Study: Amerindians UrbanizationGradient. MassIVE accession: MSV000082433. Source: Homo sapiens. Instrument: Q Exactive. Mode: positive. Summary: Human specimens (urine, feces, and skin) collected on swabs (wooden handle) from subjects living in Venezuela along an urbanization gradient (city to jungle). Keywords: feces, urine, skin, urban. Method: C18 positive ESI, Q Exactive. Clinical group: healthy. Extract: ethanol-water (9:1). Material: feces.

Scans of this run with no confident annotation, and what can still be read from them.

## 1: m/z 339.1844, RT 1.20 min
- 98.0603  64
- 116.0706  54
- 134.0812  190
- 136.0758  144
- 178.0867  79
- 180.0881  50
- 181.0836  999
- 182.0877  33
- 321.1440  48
By mass alone: 136.0758 C8H10NO+, 134.0812 C5H12NO3+, 116.0706 C5H10NO2+, 98.0603 C5H8NO+.

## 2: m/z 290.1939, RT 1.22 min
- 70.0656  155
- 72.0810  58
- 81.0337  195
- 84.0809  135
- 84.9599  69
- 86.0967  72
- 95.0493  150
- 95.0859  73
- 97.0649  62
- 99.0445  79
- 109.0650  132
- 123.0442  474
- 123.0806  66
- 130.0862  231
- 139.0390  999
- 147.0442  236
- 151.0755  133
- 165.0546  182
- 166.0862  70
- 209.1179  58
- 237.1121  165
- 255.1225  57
By mass alone: 95.0859 C7H11+, 86.0967 C5H12N+, 84.0809 C5H10N+, 81.0337 C5H5O+, 72.0810 C4H10N+, 70.0656 C4H8N+.

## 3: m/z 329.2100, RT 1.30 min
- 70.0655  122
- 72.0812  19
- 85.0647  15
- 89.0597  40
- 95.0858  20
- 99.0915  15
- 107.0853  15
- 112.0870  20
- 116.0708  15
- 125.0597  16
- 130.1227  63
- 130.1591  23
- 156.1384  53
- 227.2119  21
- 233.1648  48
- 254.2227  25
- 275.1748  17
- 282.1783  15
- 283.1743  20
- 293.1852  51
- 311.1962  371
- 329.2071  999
By mass alone: 156.1384 C9H18NO+, 130.1591 C8H20N+, 130.1227 C7H16NO+, 112.0870 C5H10N3+, 95.0858 C7H11+, 89.0597 C4H9O2+, 72.0812 C4H10N+, 70.0655 C4H8N+.

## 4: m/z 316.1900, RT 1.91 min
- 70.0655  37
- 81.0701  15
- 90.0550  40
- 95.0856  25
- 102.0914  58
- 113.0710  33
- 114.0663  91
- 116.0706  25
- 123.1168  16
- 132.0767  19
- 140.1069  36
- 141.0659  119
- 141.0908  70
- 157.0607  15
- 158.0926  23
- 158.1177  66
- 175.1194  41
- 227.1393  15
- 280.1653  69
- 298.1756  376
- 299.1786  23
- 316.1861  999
By mass alone: 158.1177 C8H16NO2+, 116.0706 C5H10NO2+, 114.0663 C4H8N3O+, 113.0710 C5H9N2O+, 102.0914 C5H12NO+, 95.0856 C7H11+, 90.0550 C3H8NO2+, 70.0655 C4H8N+.

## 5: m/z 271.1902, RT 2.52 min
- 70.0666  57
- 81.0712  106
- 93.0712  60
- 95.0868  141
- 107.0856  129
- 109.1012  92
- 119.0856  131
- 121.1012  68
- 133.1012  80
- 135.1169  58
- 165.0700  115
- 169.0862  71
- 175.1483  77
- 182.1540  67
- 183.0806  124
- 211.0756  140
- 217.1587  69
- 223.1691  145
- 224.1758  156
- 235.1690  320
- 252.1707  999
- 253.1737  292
Ion formula probably C15H27O4+. This ion alone may not settle the call.

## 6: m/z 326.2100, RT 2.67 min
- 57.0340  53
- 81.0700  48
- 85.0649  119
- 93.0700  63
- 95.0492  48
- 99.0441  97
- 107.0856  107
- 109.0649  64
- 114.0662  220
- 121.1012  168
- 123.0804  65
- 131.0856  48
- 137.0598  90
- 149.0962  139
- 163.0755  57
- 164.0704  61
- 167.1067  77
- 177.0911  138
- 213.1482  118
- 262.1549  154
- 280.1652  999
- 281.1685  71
By mass alone: 149.0962 C10H13O+, 114.0662 C4H8N3O+, 109.0649 C7H9O+, 107.0856 C8H11+, 99.0441 C5H7O2+, 93.0700 C7H9+, 85.0649 C5H9O+, 57.0340 C3H5O+.

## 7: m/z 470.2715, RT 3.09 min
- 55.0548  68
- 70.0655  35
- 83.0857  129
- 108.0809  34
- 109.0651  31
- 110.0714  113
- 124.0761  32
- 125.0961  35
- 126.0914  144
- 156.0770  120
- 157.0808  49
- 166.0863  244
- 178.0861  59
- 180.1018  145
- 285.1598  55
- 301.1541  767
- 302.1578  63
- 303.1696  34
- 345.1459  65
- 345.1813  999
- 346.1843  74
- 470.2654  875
By mass alone: 126.0914 C7H12NO+, 110.0714 C5H8N3+, 83.0857 C6H11+, 55.0548 C4H7+.

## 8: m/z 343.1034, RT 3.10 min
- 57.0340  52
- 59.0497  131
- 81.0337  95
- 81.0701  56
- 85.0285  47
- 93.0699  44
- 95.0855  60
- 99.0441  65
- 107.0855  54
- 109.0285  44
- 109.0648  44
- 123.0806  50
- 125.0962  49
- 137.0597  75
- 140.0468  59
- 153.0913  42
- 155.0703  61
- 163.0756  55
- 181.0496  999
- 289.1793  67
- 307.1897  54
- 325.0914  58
Ion formula probably C15H19O9+. Confidence 0.80.
Peaks:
m/z 325.0914 C15H17O8+ loss of H2O
m/z 181.0496 C9H9O4+
m/z 163.0756 C10H11O2+
m/z 155.0703 C8H11O3+
m/z 153.0913 C9H13O2+
m/z 137.0597 C8H9O2+
m/z 109.0648 C7H9O+
m/z 109.0285 C6H5O2+
m/z 107.0855 C8H11+
m/z 99.0441 C5H7O2+
m/z 95.0855 C7H11+
m/z 93.0699 C7H9+
m/z 85.0285 C4H5O2+
m/z 81.0701 C6H9+
m/z 81.0337 C5H5O+
m/z 59.0497 C3H7O+
m/z 57.0340 C3H5O+

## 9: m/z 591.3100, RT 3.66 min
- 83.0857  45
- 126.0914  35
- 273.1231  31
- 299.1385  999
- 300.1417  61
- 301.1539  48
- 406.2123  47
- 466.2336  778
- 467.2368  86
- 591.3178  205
Ion formula probably C33H41N4O6+. The selected precursor is its M+2 isotope peak. Confidence 0.51.

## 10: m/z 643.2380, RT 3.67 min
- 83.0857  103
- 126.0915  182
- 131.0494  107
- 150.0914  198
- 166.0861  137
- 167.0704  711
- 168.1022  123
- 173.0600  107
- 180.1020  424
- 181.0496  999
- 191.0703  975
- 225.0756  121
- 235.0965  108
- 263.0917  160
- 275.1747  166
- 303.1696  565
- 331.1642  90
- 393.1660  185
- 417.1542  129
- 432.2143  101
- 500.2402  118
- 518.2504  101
C33H39O13+; most likely C33H38O13 as [M+H]+. No structure assigned. Class: Furanoid lignans. Confidence 0.83.
Peaks:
m/z 500.2402 C28H36O8+•
m/z 432.2143 C24H32O7+•
m/z 417.1542 C22H25O8+
m/z 263.0917 C14H15O5+
m/z 235.0965 C13H15O4+
m/z 225.0756 C11H13O5+
m/z 191.0703 C11H11O3+
m/z 181.0496 C9H9O4+
m/z 173.0600 C11H9O2+
m/z 167.0704 C9H11O3+
m/z 131.0494 C9H7O+
m/z 83.0857 C6H11+

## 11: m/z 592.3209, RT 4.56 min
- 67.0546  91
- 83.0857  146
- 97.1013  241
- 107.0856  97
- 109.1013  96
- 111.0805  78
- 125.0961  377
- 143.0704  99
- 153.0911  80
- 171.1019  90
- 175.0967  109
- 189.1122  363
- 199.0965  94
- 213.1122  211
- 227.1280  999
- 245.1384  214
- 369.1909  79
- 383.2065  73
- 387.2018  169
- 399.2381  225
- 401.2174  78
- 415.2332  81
By mass alone: 171.1019 C9H15O3+, 143.0704 C7H11O3+, 111.0805 C7H11O+, 109.1013 C8H13+, 107.0856 C8H11+, 97.1013 C7H13+, 83.0857 C6H11+, 67.0546 C5H7+.

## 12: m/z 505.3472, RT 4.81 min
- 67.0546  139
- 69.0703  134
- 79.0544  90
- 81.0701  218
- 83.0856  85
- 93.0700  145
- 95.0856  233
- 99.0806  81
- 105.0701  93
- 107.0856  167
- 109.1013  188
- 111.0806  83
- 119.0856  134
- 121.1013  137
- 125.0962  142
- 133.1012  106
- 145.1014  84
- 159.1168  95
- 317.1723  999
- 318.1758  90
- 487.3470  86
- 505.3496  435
Candidate ion formulas, none certain: C25H49N2O8+, score 0.30. By mass alone: 159.1168 C12H15+, 145.1014 C11H13+, 119.0856 C9H11+, 111.0806 C7H11O+, 109.1013 C8H13+, 107.0856 C8H11+, 105.0701 C8H9+, 99.0806 C6H11O+, 95.0856 C7H11+, 93.0700 C7H9+, 83.0856 C6H11+, 81.0701 C6H9+, 79.0544 C6H7+, 69.0703 C5H9+, 67.0546 C5H7+.

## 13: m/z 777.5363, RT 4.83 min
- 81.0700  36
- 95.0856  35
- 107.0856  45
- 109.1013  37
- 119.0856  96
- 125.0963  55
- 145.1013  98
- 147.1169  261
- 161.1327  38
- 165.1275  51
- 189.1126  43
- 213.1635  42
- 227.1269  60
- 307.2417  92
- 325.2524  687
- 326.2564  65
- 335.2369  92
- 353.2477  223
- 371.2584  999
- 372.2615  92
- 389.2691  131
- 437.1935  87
By mass alone: 165.1275 C11H17O+, 147.1169 C11H15+, 145.1013 C11H13+, 119.0856 C9H11+.

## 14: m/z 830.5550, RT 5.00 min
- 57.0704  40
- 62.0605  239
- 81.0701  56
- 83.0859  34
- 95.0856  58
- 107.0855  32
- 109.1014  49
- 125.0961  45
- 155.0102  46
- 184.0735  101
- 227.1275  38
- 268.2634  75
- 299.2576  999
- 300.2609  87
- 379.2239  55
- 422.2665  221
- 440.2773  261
By mass alone: 95.0856 C7H11+, 81.0701 C6H9+, 62.0605 C2H8NO+.

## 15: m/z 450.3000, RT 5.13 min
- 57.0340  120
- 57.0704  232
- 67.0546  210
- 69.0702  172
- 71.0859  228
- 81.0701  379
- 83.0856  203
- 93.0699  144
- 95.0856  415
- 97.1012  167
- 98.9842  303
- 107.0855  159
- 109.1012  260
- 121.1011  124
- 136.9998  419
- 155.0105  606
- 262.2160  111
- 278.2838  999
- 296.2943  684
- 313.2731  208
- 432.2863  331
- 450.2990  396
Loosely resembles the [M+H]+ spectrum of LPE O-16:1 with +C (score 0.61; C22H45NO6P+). By mass alone: 109.1012 C8H13+, 107.0855 C8H11+, 97.1012 C7H13+, 95.0856 C7H11+, 93.0699 C7H9+, 83.0856 C6H11+, 81.0701 C6H9+, 71.0859 C5H11+, 69.0702 C5H9+, 67.0546 C5H7+, 57.0704 C4H9+, 57.0340 C3H5O+.

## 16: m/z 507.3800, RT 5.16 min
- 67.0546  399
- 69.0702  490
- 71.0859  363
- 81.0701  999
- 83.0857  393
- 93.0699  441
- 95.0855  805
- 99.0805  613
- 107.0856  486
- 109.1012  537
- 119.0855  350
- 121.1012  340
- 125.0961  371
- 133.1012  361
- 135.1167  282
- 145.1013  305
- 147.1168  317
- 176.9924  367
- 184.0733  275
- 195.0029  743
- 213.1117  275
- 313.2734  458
Ion formula probably C29H51N2O5+. The call may need more than this one scan. Confidence 0.54.
Peaks:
m/z 313.2734 C19H37O3+
m/z 213.1117 C11H17O4+
m/z 184.0733 C9H12O4+•
m/z 147.1168 C11H15+
m/z 145.1013 C11H13+
m/z 119.0855 C9H11+
m/z 109.1012 C8H13+
m/z 107.0856 C8H11+
m/z 99.0805 C6H11O+
m/z 95.0855 C7H11+
m/z 93.0699 C7H9+
m/z 83.0857 C6H11+
m/z 81.0701 C6H9+
m/z 71.0859 C5H11+
m/z 69.0702 C5H9+
m/z 67.0546 C5H7+

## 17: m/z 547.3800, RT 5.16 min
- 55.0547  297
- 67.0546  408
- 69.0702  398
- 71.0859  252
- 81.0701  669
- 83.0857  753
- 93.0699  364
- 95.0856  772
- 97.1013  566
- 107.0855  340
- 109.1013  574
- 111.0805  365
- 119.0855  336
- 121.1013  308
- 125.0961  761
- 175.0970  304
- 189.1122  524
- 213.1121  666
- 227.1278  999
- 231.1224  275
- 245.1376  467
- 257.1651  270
Ion formula probably C27H56NaO9+. This ion alone may not settle the call. Confidence 0.50.
Peaks:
m/z 245.1376 C12H21O5+
m/z 231.1224 C11H19O5+
m/z 227.1278 C12H19O4+
m/z 213.1121 C11H17O4+
m/z 189.1122 C9H17O4+
m/z 175.0970 C8H15O4+
m/z 119.0855 C9H11+
m/z 111.0805 C7H11O+
m/z 109.1013 C8H13+
m/z 107.0855 C8H11+
m/z 97.1013 C7H13+
m/z 95.0856 C7H11+
m/z 93.0699 C7H9+
m/z 83.0857 C6H11+
m/z 81.0701 C6H9+
m/z 71.0859 C5H11+
m/z 69.0702 C5H9+
m/z 67.0546 C5H7+
m/z 55.0547 C4H7+

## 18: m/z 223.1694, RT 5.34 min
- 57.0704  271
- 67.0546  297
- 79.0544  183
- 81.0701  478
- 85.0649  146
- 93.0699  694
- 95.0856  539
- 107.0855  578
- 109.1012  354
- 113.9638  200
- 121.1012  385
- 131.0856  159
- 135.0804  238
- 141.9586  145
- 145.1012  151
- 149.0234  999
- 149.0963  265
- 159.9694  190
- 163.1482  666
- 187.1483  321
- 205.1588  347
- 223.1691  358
Composition C14H23O2+; not identified further. Confidence 1.00.
Peaks:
m/z 223.1691 precursor
m/z 205.1588 C14H21O+ loss of H2O
m/z 187.1483 C14H19+ loss of 2 H2O
m/z 163.1482 C12H19+ loss of C2H4O2
m/z 149.0963 C10H13O+ loss of C4H10O
m/z 145.1012 C11H13+ loss of C3H10O2
m/z 135.0804 C9H11O+ loss of C5H12O
m/z 109.1012 C8H13+
m/z 107.0855 C8H11+
m/z 95.0856 C7H11+
m/z 93.0699 C7H9+
m/z 85.0649 C5H9O+
m/z 81.0701 C6H9+
m/z 79.0544 C6H7+
m/z 67.0546 C5H7+
m/z 57.0704 C4H9+

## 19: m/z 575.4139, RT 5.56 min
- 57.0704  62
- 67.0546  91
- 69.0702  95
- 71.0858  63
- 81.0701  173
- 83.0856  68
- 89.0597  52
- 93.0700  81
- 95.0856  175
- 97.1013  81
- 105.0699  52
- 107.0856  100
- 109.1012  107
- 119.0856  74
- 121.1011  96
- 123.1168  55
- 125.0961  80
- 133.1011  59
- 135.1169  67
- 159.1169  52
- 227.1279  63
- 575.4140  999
Ion formula probably C29H60NaO9+. This ion alone may not settle the call. Confidence 0.73.
Peaks:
m/z 575.4140 precursor
m/z 227.1279 C12H19O4+
m/z 159.1169 C12H15+
m/z 123.1168 C9H15+
m/z 119.0856 C9H11+
m/z 109.1012 C8H13+
m/z 107.0856 C8H11+
m/z 105.0699 C8H9+
m/z 97.1013 C7H13+
m/z 95.0856 C7H11+
m/z 93.0700 C7H9+
m/z 89.0597 C4H9O2+
m/z 83.0856 C6H11+
m/z 81.0701 C6H9+
m/z 71.0858 C5H11+
m/z 69.0702 C5H9+
m/z 67.0546 C5H7+
m/z 57.0704 C4H9+

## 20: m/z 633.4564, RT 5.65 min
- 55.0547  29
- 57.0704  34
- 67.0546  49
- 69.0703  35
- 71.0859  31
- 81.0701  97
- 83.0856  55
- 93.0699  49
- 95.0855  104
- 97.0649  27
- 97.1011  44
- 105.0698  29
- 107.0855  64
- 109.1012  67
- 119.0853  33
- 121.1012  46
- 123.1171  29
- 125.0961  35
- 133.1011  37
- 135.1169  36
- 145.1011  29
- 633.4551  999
C32H66NaO10+; most likely C32H66O10 as [M+Na]+. No structure assigned. Class: Organooxygen compounds. This ion alone may not settle the call. Confidence 0.89.
Peaks:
m/z 633.4551 precursor
m/z 145.1011 C11H13+
m/z 123.1171 C9H15+
m/z 119.0853 C9H11+
m/z 109.1012 C8H13+
m/z 107.0855 C8H11+
m/z 105.0698 C8H9+
m/z 97.1011 C7H13+
m/z 97.0649 C6H9O+
m/z 95.0855 C7H11+
m/z 93.0699 C7H9+
m/z 83.0856 C6H11+
m/z 81.0701 C6H9+
m/z 71.0859 C5H11+
m/z 69.0703 C5H9+
m/z 67.0546 C5H7+
m/z 57.0704 C4H9+
m/z 55.0547 C4H7+

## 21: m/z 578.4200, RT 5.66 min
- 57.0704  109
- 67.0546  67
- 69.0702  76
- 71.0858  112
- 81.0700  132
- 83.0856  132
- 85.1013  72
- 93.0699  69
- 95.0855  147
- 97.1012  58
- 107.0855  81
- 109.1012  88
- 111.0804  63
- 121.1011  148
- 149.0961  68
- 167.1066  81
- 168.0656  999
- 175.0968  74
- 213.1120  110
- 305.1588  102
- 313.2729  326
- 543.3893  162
Ion formula probably C28H61NNaO9+. This ion alone may not settle the call. Confidence 0.69.
Peaks:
m/z 313.2729 C19H37O3+
m/z 305.1588 C14H25O7+
m/z 213.1120 C11H17O4+
m/z 175.0968 C8H15O4+
m/z 168.0656 C8H10NO3+
m/z 167.1066 C10H15O2+
m/z 149.0961 C10H13O+
m/z 111.0804 C7H11O+
m/z 109.1012 C8H13+
m/z 107.0855 C8H11+
m/z 97.1012 C7H13+
m/z 95.0855 C7H11+
m/z 93.0699 C7H9+
m/z 85.1013 C6H13+
m/z 83.0856 C6H11+
m/z 81.0700 C6H9+
m/z 71.0858 C5H11+
m/z 69.0702 C5H9+
m/z 67.0546 C5H7+
m/z 57.0704 C4H9+

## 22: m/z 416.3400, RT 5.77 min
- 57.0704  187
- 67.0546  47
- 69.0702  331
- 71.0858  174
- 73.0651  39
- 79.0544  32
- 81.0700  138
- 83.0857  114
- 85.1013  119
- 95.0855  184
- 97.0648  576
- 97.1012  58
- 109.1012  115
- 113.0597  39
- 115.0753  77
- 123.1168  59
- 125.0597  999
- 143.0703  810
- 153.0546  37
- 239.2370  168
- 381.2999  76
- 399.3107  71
By mass alone: 143.0703 C7H11O3+, 125.0597 C7H9O2+, 123.1168 C9H15+, 115.0753 C6H11O2+, 109.1012 C8H13+, 97.1012 C7H13+, 97.0648 C6H9O+, 95.0855 C7H11+, 85.1013 C6H13+, 83.0857 C6H11+, 81.0700 C6H9+, 71.0858 C5H11+, 69.0702 C5H9+, 57.0704 C4H9+.
